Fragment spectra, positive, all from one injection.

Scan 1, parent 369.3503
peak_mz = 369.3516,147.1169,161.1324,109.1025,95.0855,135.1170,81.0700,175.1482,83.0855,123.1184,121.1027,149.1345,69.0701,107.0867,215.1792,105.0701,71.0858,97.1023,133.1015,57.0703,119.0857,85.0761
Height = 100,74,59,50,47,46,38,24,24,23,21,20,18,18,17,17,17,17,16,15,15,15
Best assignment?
[M+H-2H2O]+ of C27H48O2; a weak lead is 5-beta-cholestan-3-beta,6-beta-diol, CC(C)CCCC(C)C1CCC2C3CC(O)C4CC(O)CCC4(C)C3CCC12C or something close to it. Eluted at 6.2 min.
Candidates, with the chance of each: Cholesterol, CC(C)CCCC(C)C1CCC2C3CC=C4CC(O)CCC4(C)C3CCC12C as [M+H-H2O]+, p=0.30 | 5-beta-cholestan-3-beta,6-beta-diol, CC(C)CCCC(C)C1CCC2C3CC(O)C4CC(O)CCC4(C)C3CCC12C as [M+H-2H2O]+, p=0.05 | not listed, p=0.65

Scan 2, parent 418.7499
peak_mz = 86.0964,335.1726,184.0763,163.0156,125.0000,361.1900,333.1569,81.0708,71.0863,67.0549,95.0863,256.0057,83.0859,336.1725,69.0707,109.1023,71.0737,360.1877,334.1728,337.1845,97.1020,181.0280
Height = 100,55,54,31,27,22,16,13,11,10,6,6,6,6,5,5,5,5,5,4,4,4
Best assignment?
Small ions: 95.0863 C7H11+, 86.0964 C5H12N+, 81.0708 C6H9+, 71.0863 C5H11+, 67.0549 C5H7+. Eluted at 5.6 min.

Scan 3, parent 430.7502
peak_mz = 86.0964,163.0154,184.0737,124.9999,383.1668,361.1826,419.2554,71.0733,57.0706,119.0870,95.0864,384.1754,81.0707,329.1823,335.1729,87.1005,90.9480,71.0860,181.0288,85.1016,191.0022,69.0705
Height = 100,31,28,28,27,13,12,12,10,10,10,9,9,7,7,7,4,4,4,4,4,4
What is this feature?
Small ions: 95.0864 C7H11+, 86.0964 C5H12N+, 81.0707 C6H9+, 57.0706 C4H9+. Eluted at 6.1 min.

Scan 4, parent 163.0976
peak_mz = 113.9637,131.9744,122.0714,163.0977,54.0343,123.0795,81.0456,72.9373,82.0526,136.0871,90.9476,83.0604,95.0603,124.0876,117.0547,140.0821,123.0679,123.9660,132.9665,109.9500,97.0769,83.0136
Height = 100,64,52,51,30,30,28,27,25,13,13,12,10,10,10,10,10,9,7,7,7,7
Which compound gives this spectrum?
Composition C8H11N4+; not identified further. Eluted at 5.8 min.

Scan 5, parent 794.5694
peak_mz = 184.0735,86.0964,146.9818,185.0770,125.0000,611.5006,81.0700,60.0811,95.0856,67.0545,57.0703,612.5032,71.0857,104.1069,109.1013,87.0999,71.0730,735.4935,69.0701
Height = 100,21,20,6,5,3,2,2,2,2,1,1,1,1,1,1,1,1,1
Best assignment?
Ion formula probably C45H81NO8P+. Eluted at 6.2 min.

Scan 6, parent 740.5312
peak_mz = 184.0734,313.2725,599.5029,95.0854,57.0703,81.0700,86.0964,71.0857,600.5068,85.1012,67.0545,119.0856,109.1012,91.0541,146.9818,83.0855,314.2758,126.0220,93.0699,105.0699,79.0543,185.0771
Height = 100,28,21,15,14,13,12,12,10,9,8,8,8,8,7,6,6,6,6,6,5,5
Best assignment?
Small ions: 95.0854 C7H11+, 86.0964 C5H12N+, 81.0700 C6H9+, 71.0857 C5H11+, 57.0703 C4H9+. Eluted at 5.5 min.

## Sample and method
Organism or sample type: Mus musculus
Mass spectrometer: Q-Exactive
Preparation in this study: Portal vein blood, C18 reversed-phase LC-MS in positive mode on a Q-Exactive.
This injection: latitude and longitude as deposited: 32.84 N, 117.26 W; time: 4 weeks; genotype: LDLR knockout; medium: high-fat diet; method: C18 reversed-phase, positive mode, Q-Exactive; treatment: air (control); material: portal vein blood
Data set: Mouse Blood Metabolites
MassIVE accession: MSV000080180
